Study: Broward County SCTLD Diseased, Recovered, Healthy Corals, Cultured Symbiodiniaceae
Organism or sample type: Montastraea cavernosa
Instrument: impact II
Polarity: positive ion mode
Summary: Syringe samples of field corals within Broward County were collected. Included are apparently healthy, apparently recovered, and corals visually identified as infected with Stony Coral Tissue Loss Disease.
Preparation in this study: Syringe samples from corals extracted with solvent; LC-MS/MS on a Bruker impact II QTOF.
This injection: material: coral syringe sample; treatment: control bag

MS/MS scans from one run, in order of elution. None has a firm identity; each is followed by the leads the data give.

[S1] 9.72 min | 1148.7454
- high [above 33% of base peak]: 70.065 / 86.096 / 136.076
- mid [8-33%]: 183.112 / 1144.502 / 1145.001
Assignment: Fragments with one fitting formula: 136.076 C8H10NO+, 86.096 C5H12N+, 70.065 C4H8N+.

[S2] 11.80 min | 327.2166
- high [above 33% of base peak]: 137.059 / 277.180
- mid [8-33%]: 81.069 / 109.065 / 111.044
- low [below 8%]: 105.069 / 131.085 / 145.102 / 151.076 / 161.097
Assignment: Tentative composition C18H31O5+. (p = 0.52).
Assigned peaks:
  277.180 C17H25O3+ (CH6O2 lost)
  161.097 C11H13O+
  151.076 C9H11O2+
  145.102 C11H13+
  137.059 C8H9O2+
  131.085 C10H11+
  111.044 C6H7O2+
  109.065 C7H9O+
  105.069 C8H9+
  81.069 C6H9+
Structure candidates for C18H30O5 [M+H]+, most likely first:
  11-(2-methoxy-3,4-dimethyl-5-oxofuran-2-yl)undecanoic acid, COC1(CCCCCCCCCCC(=O)O)OC(=O)C(C)=C1C 23%
  COC(=O)CCCCCCCCCCC1(O)OC(=O)C(C)=C1C 6%
  not listed 71%

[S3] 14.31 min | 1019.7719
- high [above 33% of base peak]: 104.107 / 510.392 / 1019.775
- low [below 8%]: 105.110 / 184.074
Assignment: Tentative composition C52H113N2O12P2+. (p = 0.87).
Assigned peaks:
  1019.775 C52H113N2O12P2+ (precursor)
  184.074 C5H15NO4P+
  104.107 C5H14NO+

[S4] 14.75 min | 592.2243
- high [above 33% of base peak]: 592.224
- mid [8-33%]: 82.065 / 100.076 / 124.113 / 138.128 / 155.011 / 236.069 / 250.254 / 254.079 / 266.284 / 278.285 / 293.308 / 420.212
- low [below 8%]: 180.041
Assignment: Fragments with one fitting formula: 138.128 C9H16N+, 124.113 C8H14N+, 82.065 C5H8N+.

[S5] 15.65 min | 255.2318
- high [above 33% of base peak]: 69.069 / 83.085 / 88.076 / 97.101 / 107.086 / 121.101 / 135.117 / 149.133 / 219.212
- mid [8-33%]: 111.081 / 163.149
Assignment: Ion C16H31O2+, likely [M+H]+ of C16H30O2; structure open. (p = 0.77).
Assigned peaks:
  219.212 C16H27+ (2 H2O lost)
  135.117 C10H15+
  121.101 C9H13+
  111.081 C7H11O+
  107.086 C8H11+
  97.101 C7H13+
  83.085 C6H11+
  69.069 C5H9+
Structure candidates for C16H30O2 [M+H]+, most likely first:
  5-hexadecanolide, CCCCCCCCCCCC1CCCC(=O)O1 8%
  5-Dodecyldihydro-2(3H)-furanone, CCCCCCCCCCCCC1CCC(=O)O1 4%
  6-isopentyl-9-methyl-5-decenoic acid, CC(C)CCC(=CCCCC(=O)O)CCC(C)C 3%
  not listed 85%

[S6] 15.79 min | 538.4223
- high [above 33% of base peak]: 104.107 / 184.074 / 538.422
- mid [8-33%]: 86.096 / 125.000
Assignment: Ion C28H61NO6P+, likely [M+H]+ of C28H60NO6P; structure open. Class: Glycerophospholipids. (p = 0.88).
Assigned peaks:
  538.422 C28H61NO6P+ (precursor)
  184.074 C5H15NO4P+
  125.000 C2H6O4P+
  104.107 C5H14NO+
  86.096 C5H12N+

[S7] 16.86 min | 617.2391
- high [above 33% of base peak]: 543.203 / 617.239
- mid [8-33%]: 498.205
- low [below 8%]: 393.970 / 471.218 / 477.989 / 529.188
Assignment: Tentative composition C36H33N4O6+. (p = 0.68).
Assigned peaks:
  617.239 C36H33N4O6+ (precursor)
  543.203 C33H27N4O4+ (C3H6O2 lost)
  529.188 C32H25N4O4+ (C4H8O2 lost)
  498.205 C34H28NO3+
Structure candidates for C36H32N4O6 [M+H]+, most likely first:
  C=CC1=C(C)C2=NC1=CC1=NC(=CC3=NC4=C(C5=NC(=C2)C(C)=C5C=CC(=O)OC)C(O)(C(=O)OC)C(=O)C4=C3C)C(CC)=C1C (in silico) 7%
  C=CC1=C(C)c2cc3[nH]c(cc4nc(c5c6[nH]c(cc1n2)c(CC)c6C(=O)C5(O)C(=O)OC)C(C=CC(=O)O)=C4C)c(C)c3C=C (in silico) 3%
  not listed 90%

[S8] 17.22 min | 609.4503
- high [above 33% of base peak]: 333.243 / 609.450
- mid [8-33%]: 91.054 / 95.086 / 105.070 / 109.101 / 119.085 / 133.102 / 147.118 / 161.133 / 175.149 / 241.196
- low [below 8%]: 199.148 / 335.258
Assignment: Tentative composition C39H61O5+.
Assigned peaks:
  609.450 C39H61O5+ (precursor)
  335.258 C21H35O3+
  333.243 C21H33O3+
  199.148 C15H19+
  175.149 C13H19+
  161.133 C12H17+
  147.118 C11H15+
  133.102 C10H13+
  119.085 C9H11+
  109.101 C8H13+
  105.070 C8H9+
  95.086 C7H11+
  91.054 C7H7+

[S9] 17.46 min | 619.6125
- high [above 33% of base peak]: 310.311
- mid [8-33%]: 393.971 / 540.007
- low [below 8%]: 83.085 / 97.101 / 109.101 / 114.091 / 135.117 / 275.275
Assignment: Tentative composition C40H79N2O2+. (p = 0.71).
Assigned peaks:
  310.311 C20H40NO+
  97.101 C7H13+

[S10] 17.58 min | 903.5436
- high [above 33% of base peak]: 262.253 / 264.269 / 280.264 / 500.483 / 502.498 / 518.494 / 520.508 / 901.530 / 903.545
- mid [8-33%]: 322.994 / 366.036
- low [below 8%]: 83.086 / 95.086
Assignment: Fragments with one fitting formula: 95.086 C7H11+, 83.086 C6H11+.

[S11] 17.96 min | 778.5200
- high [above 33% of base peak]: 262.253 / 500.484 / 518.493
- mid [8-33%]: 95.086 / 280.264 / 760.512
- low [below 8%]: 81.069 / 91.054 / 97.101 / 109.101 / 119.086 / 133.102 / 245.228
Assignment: Precursor loses H2O to 760.512. Fragments with one fitting formula: 119.086 C9H11+, 95.086 C7H11+, 81.069 C6H9+.

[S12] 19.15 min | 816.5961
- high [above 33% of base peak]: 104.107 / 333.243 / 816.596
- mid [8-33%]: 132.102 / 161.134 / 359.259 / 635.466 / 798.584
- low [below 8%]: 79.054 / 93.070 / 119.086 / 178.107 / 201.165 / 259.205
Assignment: Precursor loses H2O to 798.584. Fragments with one fitting formula: 132.102 C6H14NO2+, 119.086 C9H11+, 104.107 C5H14NO+, 93.070 C7H9+.

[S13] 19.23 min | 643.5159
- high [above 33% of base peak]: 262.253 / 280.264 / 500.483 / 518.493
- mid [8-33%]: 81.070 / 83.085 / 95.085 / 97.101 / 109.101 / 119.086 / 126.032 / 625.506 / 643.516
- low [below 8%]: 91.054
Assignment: Tentatively CCCCCCCCCC=CCCC=CC(O)C(COP(=O)(O)CCN)NC(=O)CCCCCCCCCCCCCCC or a related isomer (C36H71N2O5P, [M+H]+). (p = 0.58).
Assigned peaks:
  643.516 C36H72N2O5P+ (precursor)
  625.506 C36H70N2O4P+ (H2O lost)
  518.493 C34H64NO2+
  500.483 C34H62NO+
  280.264 C18H34NO+
  262.253 C18H32N+
  126.032 C2H9NO3P+
  119.086 C9H11+
  109.101 C8H13+
  97.101 C7H13+
  95.085 C7H11+
  91.054 C7H7+
  83.085 C6H11+
  81.070 C6H9+
Structure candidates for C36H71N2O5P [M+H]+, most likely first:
  CCCCCCCCCC=CCCC=CC(O)C(COP(=O)(O)CCN)NC(=O)CCCCCCCCCCCCCCC 58%
  not listed 42%

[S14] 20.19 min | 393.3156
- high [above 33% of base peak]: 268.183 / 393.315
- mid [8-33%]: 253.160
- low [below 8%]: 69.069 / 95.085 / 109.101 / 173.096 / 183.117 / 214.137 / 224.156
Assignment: [M+H]+ of C28H40O; best candidate, uncertain: Ergosta-4,6,8(14),22-tetraen-3-one, CC(C)C(C)C=CC(C)C1CCC2=C3C=CC4=CC(=O)CCC4(C)C3CCC21C. (p = 0.61).
Assigned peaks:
  393.315 C28H41O+ (precursor)
  268.183 C19H24O+•
  183.117 C14H15+
  173.096 C12H13O+
  109.101 C8H13+
  95.085 C7H11+
  69.069 C5H9+
Structure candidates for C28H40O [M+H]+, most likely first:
  Ergosta-4,6,8(14),22-tetraen-3-one, CC(C)C(C)C=CC(C)C1CCC2=C3C=CC4=CC(=O)CCC4(C)C3CCC21C 61%
  not listed 39%

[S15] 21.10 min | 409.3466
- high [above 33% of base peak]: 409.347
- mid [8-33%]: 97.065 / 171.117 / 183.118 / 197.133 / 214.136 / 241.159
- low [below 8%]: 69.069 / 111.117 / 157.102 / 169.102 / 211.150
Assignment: Tentative composition C29H45O+. This scan alone may not settle the call. (p = 0.80).
Assigned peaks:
  409.347 C29H45O+ (precursor)
  241.159 C17H21O+
  214.136 C15H18O+•
  197.133 C15H17+
  171.117 C13H15+
  169.102 C13H13+
  111.117 C8H15+
  97.065 C6H9O+
  69.069 C5H9+
Structure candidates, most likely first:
  CCC(CCC(C)C1CCC2=C3C=CC4=CC(=O)CCC4(C)C3CCC21C)C(C)C as [M+H]+ 8%
  CCC(CCC(C)C1CCC2C1(C)CCC1C23C=CC2(CC(O)CCC12C)OO3)C(C)C as [M+H-2H2O]+ 5%
  CCC(CCC(C)C1CCC2C3=C(CCC21C)C1(C)CCC(=O)C=C1C=C3)C(C)C as [M+H]+ 5%
  not listed 82%

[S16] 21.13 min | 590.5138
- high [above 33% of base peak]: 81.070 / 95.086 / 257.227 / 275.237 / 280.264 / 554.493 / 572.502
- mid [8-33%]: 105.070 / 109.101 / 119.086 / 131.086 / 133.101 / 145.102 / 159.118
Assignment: Tentatively the lipid Cer 37:4;O3 (C37H67NO4, [M+H]+). (p = 0.72).
Assigned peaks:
  572.502 C37H66NO3+ (H2O lost)
  554.493 C37H64NO2+ (2 H2O lost)
  280.264 C18H34NO+
  275.237 C19H31O+
  257.227 C19H29+
  145.102 C11H13+
  133.101 C10H13+
  131.086 C10H11+
  119.086 C9H11+
  109.101 C8H13+
  105.070 C8H9+
  95.086 C7H11+
  81.070 C6H9+

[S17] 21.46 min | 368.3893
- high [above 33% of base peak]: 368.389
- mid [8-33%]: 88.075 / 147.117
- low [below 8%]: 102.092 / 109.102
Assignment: Ion formula C24H50NO+; adduct and structure open. (p = 0.90).
Assigned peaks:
  368.389 C24H50NO+ (precursor)
  102.092 C5H12NO+
  88.075 C4H10NO+

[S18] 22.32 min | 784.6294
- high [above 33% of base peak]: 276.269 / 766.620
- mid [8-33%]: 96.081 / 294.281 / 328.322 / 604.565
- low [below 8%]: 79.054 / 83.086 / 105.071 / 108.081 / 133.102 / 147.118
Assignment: Precursor loses H2O to 766.620, C6H12O6 to 604.565. Fragments with one fitting formula: 108.081 C7H10N+, 96.081 C6H10N+.
